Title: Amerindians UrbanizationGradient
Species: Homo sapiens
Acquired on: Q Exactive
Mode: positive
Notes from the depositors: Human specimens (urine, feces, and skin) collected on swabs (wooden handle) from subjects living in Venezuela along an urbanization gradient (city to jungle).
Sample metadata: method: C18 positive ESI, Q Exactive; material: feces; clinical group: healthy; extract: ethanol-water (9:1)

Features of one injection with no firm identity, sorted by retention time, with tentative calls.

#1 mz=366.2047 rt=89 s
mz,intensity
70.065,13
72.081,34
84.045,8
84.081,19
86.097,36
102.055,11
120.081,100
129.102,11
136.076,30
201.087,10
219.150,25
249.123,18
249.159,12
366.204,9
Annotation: [M+H]+ of C18H27N3O5; a weak lead is Val-Phe-Thr, CC(C)C(N)C(=O)NC(Cc1ccccc1)C(=O)NC(C(=O)O)C(C)O or something close to it. Likely class: Polypeptides. (p = 0.68).
Chance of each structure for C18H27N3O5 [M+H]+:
- Val-Phe-Thr, CC(C)C(N)C(=O)NC(Cc1ccccc1)C(=O)NC(C(=O)O)C(C)O, p=0.68
- none of these, p=0.32
Peak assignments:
- 366.204 precursor
- 249.159 C14H21N2O2+
- 249.123 C13H17N2O3+
- 219.150 C13H19N2O+
- 201.087 C8H13N2O4+
- 136.076 C8H10NO+
- 129.102 C6H13N2O+
- 120.081 C8H10N+
- 102.055 C4H8NO2+
- 86.097 C5H12N+
- 84.081 C5H10N+
- 84.045 C4H6NO+
- 72.081 C4H10N+
- 70.065 C4H8N+

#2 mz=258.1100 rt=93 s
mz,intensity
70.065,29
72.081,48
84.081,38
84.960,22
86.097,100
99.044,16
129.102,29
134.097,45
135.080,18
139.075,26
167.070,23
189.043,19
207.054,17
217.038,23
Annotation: Fragments with one fitting formula: 134.097 C9H12N+, 86.097 C5H12N+, 84.081 C5H10N+, 72.081 C4H10N+, 70.065 C4H8N+. Possible markers: 86.097 (leucine or isoleucine immonium), 84.081 (lysine or pipecolate immonium), 70.065 (proline immonium).

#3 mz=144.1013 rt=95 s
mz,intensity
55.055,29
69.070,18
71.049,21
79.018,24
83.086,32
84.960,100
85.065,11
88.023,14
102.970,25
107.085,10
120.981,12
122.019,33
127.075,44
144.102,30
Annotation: Composition C7H14NO2+; not identified further.

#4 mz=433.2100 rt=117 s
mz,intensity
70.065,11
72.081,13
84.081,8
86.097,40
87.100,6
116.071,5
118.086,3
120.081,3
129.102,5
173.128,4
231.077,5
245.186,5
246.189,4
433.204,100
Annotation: Fragments with one fitting formula: 120.081 C8H10N+, 118.086 C5H12NO2+, 116.071 C5H10NO2+, 86.097 C5H12N+, 84.081 C5H10N+, 72.081 C4H10N+, 70.065 C4H8N+. Possible markers: 86.097 (leucine or isoleucine immonium), 84.081 (lysine or pipecolate immonium), 70.065 (proline immonium).

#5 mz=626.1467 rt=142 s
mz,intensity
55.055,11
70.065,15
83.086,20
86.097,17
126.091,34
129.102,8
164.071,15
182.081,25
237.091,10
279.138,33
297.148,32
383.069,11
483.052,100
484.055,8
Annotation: Fragments with one fitting formula: 86.097 C5H12N+, 83.086 C6H11+, 70.065 C4H8N+, 55.055 C4H7+. Possible markers: 86.097 (leucine or isoleucine immonium).

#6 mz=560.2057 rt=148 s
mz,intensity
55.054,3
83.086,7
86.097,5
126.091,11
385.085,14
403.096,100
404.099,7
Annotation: Fragments with one fitting formula: 86.097 C5H12N+, 83.086 C6H11+.

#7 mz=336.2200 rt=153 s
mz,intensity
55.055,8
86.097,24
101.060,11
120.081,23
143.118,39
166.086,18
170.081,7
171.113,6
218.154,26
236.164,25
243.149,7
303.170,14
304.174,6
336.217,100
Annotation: Fragments with one fitting formula: 120.081 C8H10N+, 86.097 C5H12N+, 55.055 C4H7+. Possible markers: 120.081 (phenylalanine immonium), 86.097 (leucine or isoleucine immonium).

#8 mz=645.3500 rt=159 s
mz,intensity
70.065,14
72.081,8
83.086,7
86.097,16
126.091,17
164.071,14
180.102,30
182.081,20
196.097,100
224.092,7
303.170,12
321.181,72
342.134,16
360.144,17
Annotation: Fragments with one fitting formula: 86.097 C5H12N+, 83.086 C6H11+, 72.081 C4H10N+, 70.065 C4H8N+. Possible markers: 86.097 (leucine or isoleucine immonium).

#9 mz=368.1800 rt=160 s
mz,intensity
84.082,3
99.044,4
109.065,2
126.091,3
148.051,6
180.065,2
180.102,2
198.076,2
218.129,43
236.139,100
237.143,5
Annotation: Likely formula C17H25N3O6 ([M+H]+, ion C17H26N3O6+). (p = 0.90).
Chance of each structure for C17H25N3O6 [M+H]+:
- CCCCCC(O)c1cnc2ccn(C3OC(CO)C(O)C3O)c(=O)n12 (in silico), p=0.15
- none of these, p=0.85
Peak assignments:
- 236.139 C12H18N3O2+
- 218.129 C12H16N3O+
- 148.051 C7H6N3O+

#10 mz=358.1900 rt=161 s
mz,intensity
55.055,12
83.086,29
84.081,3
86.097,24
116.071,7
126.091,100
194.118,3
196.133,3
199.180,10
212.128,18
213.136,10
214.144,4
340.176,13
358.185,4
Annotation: Fragments with one fitting formula: 116.071 C5H10NO2+, 86.097 C5H12N+, 83.086 C6H11+, 55.055 C4H7+. Possible markers: 86.097 (leucine or isoleucine immonium).

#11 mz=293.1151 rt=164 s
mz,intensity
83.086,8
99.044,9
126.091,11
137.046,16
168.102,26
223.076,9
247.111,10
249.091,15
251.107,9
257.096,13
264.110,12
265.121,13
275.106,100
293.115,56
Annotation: Losses from the precursor: CO to 265.121, CH2O2 to 247.111. Fragments with one fitting formula: 83.086 C6H11+.

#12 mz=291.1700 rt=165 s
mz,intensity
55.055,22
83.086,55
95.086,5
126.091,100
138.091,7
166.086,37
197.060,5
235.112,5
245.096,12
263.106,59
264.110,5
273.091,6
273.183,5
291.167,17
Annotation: Fragments with one fitting formula: 95.086 C7H11+, 83.086 C6H11+, 55.055 C4H7+.

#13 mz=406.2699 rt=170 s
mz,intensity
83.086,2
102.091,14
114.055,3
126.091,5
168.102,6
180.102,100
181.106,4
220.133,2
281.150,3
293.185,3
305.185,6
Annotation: Likely formula C22H35N3O4 ([M+H]+, ion C22H36N3O4+). (p = 0.74).
Chance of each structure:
- COCCn1c(C)cc(C(=O)N(CCCN2CCCC2=O)C2CCOCC2)c1C as [M+H]+, p=0.08
- CCNC(=NCC(O)c1cc(OC)ccc1OC)NC1CC(OCC)C12CCC2 as [M+H]+, p=0.04
- O=C1CC2(CCCC2)CC(=O)N1CCCCN1C(=O)CC2(CCCC2)CC1=O as [M+NH4]+, p=0.03
- none of these, p=0.85
Peak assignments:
- 305.185 C17H25N2O3+
- 180.102 C10H14NO2+
- 168.102 C9H14NO2+
- 126.091 C7H12NO+
- 102.091 C5H12NO+

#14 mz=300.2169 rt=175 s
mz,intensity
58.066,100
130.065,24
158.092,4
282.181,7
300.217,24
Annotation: Candidate ion formulas, none certain: C16H30NO4+ (76% of fragment height). Assuming C16H30NO4+: assigned ions: 130.065 C9H8N+, 58.066 C3H8N+.

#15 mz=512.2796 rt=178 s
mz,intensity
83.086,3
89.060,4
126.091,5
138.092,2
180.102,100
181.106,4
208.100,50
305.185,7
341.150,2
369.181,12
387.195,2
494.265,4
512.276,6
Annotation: Ion formula probably C25H42N3O6S+. (p = 0.50).
Peak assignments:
- 512.276 precursor
- 305.185 C17H25N2O3+
- 208.100 C8H18NO3S+
- 180.102 C10H14NO2+
- 126.091 C7H12NO+
